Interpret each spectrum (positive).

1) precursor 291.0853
93.0317|22, 113.8914|13, 115.0546|16 "C9H7+", 123.0435|78 "C7H7O2+", 124.1645|19, 139.0380|100 "C7H7O3+", 139.0694|13, 139.9643|13, 148.0614|14, 207.0618|15.
Assignment: Ion C15H15O6+, likely [M+H]+ of C15H14O6; structure open. (p = 0.82). Eluted at 4.8 min.
Possible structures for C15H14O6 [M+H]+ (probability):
  epicatechin, Oc1cc(O)c2c(c1)OC(c1ccc(O)c(O)c1)C(O)C2 26%
  something else 74%

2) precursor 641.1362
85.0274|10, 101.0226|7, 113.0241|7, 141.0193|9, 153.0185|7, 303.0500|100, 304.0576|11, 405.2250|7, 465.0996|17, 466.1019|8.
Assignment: By mass alone: 101.0226 C4H5O3+. No formula scored well. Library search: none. Eluted at 4.9 min.

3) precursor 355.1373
89.0607|14, 90.0623|16, 95.0731|17, 119.0864|15, 123.0432|14 "C7H7O2+", 160.0486|32, 175.0744|38 "C11H11O2+", 178.0613|16 "C10H10O3+•", 193.0481|15 "C10H9O4+", 193.0860|100 "C11H13O3+".
Assignment: Ion C17H23O8+, likely [M+H]+ of C17H22O8; structure open. (p = 0.82). Eluted at 4.9 min.

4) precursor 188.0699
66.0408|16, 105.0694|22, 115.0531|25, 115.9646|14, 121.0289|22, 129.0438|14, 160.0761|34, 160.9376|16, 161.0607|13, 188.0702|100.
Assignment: Composition C11H10NO2+; not identified further. Eluted at 6.2 min.

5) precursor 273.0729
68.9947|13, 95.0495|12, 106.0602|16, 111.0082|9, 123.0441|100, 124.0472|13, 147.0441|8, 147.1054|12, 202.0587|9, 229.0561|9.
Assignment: By mass alone: 123.0441 C7H7O2+, 95.0495 C6H7O+. No formula scored well. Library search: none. Eluted at 5.6 min.

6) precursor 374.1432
57.0334|10 "C3H5O+", 85.0287|19 "C4H5O2+", 89.0392|12 "C7H5+", 117.0347|13, 145.0267|26, 145.0501|10 "C6H9O4+", 162.0293|10, 177.0535|100 "C10H9O3+", 178.0573|23, 195.0641|37 "C10H11O4+".
Assignment: Ion C16H24NO9+, likely [M+NH4]+ of C16H20O9; structure open. A better scan would help confirm this. (p = 0.78). Eluted at 5.3 min.
Possible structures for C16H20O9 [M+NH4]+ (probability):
  Feruloyl Hexoside, COc1cc(C=CC(=O)OC2OC(CO)C(O)C(O)C2O)ccc1O 12%
  something else 88%

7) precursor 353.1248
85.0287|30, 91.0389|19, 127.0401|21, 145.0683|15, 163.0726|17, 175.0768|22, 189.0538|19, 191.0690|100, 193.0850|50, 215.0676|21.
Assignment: By mass alone: 91.0389 C3H7O3+, 85.0287 C4H5O2+. No formula scored well. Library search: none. Eluted at 4.8 min.

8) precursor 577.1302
123.0439|100 "C7H7O2+", 127.0389|27 "C6H7O3+", 135.0424|37, 163.0385|48 "C9H7O3+", 245.0442|27 "C13H9O5+", 247.0593|63 "C13H11O5+", 271.0630|31, 289.0746|47, 379.0873|31, 409.0901|24 "C22H17O8+".
Assignment: Best ion formula, uncertain: C30H25O12+. A better scan would help confirm this. (p = 0.86). Eluted at 6.0 min.
Possible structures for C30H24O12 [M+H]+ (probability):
  Epicatechin-(2beta->7,4beta->6)-catechin, Oc1cc(O)c2c(c1)OC1(c3ccc(O)c(O)c3)Oc3cc4c(c(O)c3C2C1O)CC(O)C(c1ccc(O)c(O)c1)O4 11%
  something else 89%

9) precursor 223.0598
106.0505|13, 107.0496|18 "C7H7O+", 109.0276|11 "C6H5O2+", 121.0276|13 "C7H5O2+", 121.0669|11, 137.0241|16, 162.9695|11, 163.0392|40 "C9H7O3+ loss of C2H4O2", 177.0535|100 "C10H9O3+ loss of CH2O2", 207.0280|13 "C10H7O5+ loss of CH4".
Assignment: Best ion formula, uncertain: C11H11O5+. (p = 0.83). Eluted at 5.9 min.

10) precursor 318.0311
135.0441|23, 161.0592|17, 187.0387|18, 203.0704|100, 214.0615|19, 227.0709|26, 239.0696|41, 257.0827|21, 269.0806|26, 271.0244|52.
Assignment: Best ion formula, uncertain: C15H9O8+. The selected precursor is its M+1 isotope peak. Eluted at 6.4 min.

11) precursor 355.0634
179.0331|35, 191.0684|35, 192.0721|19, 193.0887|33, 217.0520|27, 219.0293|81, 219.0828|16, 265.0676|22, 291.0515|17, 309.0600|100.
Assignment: Mass differences fit C6H8O6 to 179.0331. No formula scored well. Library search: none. Eluted at 5.6 min.

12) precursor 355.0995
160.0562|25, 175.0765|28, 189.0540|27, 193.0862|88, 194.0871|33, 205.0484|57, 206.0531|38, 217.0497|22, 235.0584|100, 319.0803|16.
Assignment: Composition C16H19O9+; not identified further. A better scan would help confirm this. Eluted at 5.0 min.

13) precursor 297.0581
79.0156|11, 81.0360|20, 121.0673|9, 125.0283|9, 127.0370|9, 137.0253|11, 153.0172|100 "C7H5O4+", 154.0242|12, 176.0690|12, 218.9554|10.
Assignment: Ion C13H13O8+, likely [M+H]+ of C13H12O8; structure open. A better scan would help confirm this. (p = 0.81). Eluted at 5.3 min.

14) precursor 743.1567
139.0396|100 "C7H7O3+", 255.0710|9 "C8H15O9+", 283.0651|30 "C9H15O10+", 287.0562|10, 299.0639|11, 302.0730|17, 421.0903|16 "C23H17O8+", 439.0976|14 "C21H20NaO9+", 445.0937|13 "C16H22NaO13+", 743.1649|21 "C36H32NaO16+ (precursor)".
Assignment: Best ion formula, uncertain: C36H32NaO16+. A better scan would help confirm this. (p = 0.75). Eluted at 5.1 min.

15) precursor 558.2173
105.0722|16, 128.0676|10, 131.0852|12 "C10H11+", 145.1039|13, 149.0944|16, 153.0186|15 "C7H5O4+", 165.0159|10, 191.1020|11, 209.1170|100 "C12H17O3+", 210.1245|12 "C12H18O3+•".
Assignment: Ion C25H36NO13+, likely [M+NH4]+ of C25H32O13; structure open. A better scan would help confirm this. (p = 0.74). Eluted at 5.9 min.
Possible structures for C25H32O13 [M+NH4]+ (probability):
  O=C(O)CC1CCC(=O)C1CC=CCCOC1OC(COC(=O)c2cc(O)c(O)c(O)c2)C(O)C(O)C1O 9%
  CC(C=CCC1C(=O)CCC1CC(=O)O)OC1OC(COC(=O)c2cc(O)c(O)c(O)c2)C(O)C(O)C1O 5%
  something else 86%

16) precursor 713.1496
139.0395|30 "C7H7O3+", 255.0684|14, 271.0602|18 "C15H11O5+", 283.0592|70 "C16H11O5+", 284.0641|17, 287.0519|20, 299.0516|37, 409.0906|100 "C22H17O8+", 410.0920|20, 713.1507|12 "C37H29O15+ (precursor)".
Assignment: Ion C37H29O15+, likely [M+H]+ of C37H28O15; structure open. (p = 0.87). Eluted at 6.0 min.

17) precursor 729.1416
127.0371|26, 153.0183|100 "C7H5O4+", 163.0372|18, 247.0539|11, 259.0628|16, 271.0599|34 "C15H11O5+", 272.0706|11, 283.0542|15, 287.0545|24 "C15H11O6+", 289.0683|10.
Assignment: Ion C37H29O16+, likely [M+H]+ of C37H28O16; structure open. (p = 0.76). Eluted at 5.7 min.

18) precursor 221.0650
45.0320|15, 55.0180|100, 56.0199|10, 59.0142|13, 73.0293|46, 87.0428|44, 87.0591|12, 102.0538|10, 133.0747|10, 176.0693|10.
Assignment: Composition C8H13O7+; not identified further. Another ion of the same compound would help confirm this. Eluted at 5.0 min.

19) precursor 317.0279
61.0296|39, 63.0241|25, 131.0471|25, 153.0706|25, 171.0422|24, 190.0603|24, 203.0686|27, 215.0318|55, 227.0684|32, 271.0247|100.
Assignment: Best ion formula, uncertain: C15H9O8+. A better scan would help confirm this. Eluted at 6.4 min.

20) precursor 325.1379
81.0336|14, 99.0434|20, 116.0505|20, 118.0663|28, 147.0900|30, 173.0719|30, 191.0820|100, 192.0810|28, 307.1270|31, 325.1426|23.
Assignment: Best ion formula, uncertain: C15H21N2O6+. Eluted at 5.7 min.

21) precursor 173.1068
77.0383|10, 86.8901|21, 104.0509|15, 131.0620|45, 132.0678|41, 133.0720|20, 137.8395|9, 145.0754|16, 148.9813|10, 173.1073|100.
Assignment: Best ion formula, uncertain: C11H13N2+. Eluted at 5.4 min.

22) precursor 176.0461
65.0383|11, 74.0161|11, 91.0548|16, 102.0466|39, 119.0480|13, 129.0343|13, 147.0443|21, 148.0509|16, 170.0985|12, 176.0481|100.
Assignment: Mass differences fit CO to 148.0509, C2H2O3 to 102.0466. By mass alone: 65.0383 C5H5+. Candidate ion formulas, none certain: C6H11NO3P+, score 0.19. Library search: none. Eluted at 6.3 min.

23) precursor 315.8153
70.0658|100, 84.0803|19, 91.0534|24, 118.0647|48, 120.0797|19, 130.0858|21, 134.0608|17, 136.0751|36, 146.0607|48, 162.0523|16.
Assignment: By mass alone: 91.0534 C7H7+, 84.0803 C5H10N+. Commonly read as 91.0534 (benzyl or tropylium), 84.0803 (lysine or pipecolate immonium), though other structures fit. No formula scored well. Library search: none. Eluted at 5.2 min.

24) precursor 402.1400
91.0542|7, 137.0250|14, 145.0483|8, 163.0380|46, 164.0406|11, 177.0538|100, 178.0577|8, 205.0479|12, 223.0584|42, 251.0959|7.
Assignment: By mass alone: 91.0542 C7H7+. No formula scored well. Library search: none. Eluted at 5.9 min.

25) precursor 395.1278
140.9622|6, 161.0615|8, 189.9745|7, 190.0607|10, 215.0917|6 "C10H15O5+", 233.9830|6, 235.0587|100 "C12H11O5+", 236.0498|6, 329.9846|6, 395.1334|18 "C17H24NaO9+ (precursor)".
Assignment: Best ion formula, uncertain: C17H24NaO9+. A better scan would help confirm this. (p = 0.81). Eluted at 4.8 min.
Possible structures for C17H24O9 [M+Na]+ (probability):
  1-[(pentanoyl)-phloroglucinyl]-glucopyranoside, CCCCC(=O)c1c(O)cc(O)cc1OC1OC(CO)C(O)C(O)C1O 10%
  COc1cccc(OC)c1CCC(=O)OC1OC(CO)C(O)C(O)C1O 3%
  something else 87%

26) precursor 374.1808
81.0311|7, 87.0449|9, 122.0358|9, 137.0590|100 "C8H9O2+", 138.0627|14, 146.1024|10, 153.0150|8, 195.1059|10, 211.1141|10, 215.0737|9.
Assignment: Tentatively Zingerone I(2)-glucopyranoside, COc1cc(CCC(C)=O)ccc1OC1OC(CO)C(O)C(O)C1O or a related isomer (C17H24O8, [M+NH4]+). Likely class: Organooxygen compounds. A better scan would help confirm this. (p = 0.57). Eluted at 5.9 min.
Possible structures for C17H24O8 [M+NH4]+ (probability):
  Zingerone I(2)-glucopyranoside, COc1cc(CCC(C)=O)ccc1OC1OC(CO)C(O)C(O)C1O 57%
  something else 43%

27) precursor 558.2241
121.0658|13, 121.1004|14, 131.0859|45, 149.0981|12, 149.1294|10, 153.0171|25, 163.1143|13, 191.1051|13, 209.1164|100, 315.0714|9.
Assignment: By mass alone: 121.1004 C9H13+. No formula scored well. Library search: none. Eluted at 5.9 min.

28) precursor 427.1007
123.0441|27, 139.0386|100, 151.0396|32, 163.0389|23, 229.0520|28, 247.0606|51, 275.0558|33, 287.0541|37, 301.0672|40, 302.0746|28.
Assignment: Composition C22H19O9+; not identified further. A better scan would help confirm this. Eluted at 6.0 min.

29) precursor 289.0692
93.0329|14 "C6H5O+", 105.0409|13, 115.0546|14 "C9H7+", 123.0435|85 "C7H7O2+", 127.0399|48, 135.0444|46 "C8H7O2+", 136.0502|12, 139.0394|100 "C7H7O3+", 151.0377|30 "C8H7O3+", 165.0575|20.
Assignment: Composition C15H13O6+; not identified further. A better scan would help confirm this. (p = 0.98). Eluted at 5.2 min.
Possible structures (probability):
  O=C1c2cc(O)cc(O)c2OCC1c1ccc(O)c(O)c1 as [M+H]+ 4%
  Epigallocatechin, Oc1cc(O)c2c(c1)OC(c1cc(O)c(O)c(O)c1)C(O)C2 as [M+H-H2O]+ 4%
  O=C1c2ccc(O)cc2OCC1c1cc(O)c(O)c(O)c1 as [M+H]+ 3%
  Oc1ccc2c(c1)OC1c3cc(O)c(O)cc3OC2C1O as [M+H]+ 3%
  something else 86%

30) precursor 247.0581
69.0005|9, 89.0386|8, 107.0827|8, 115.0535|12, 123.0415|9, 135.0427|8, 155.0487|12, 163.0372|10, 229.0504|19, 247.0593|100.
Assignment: Composition C13H11O5+; not identified further. A better scan would help confirm this. Eluted at 6.0 min.

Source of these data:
Source: Nepenthes x ventrata
Instrument: Bruker Daltonics maXis series
Extract: polar (methanol buffer)
Material: leaf blade
Method: concentrated injection, positive mode
Time: 72 h
Treatment: fed Drosophila melanogaster
Title: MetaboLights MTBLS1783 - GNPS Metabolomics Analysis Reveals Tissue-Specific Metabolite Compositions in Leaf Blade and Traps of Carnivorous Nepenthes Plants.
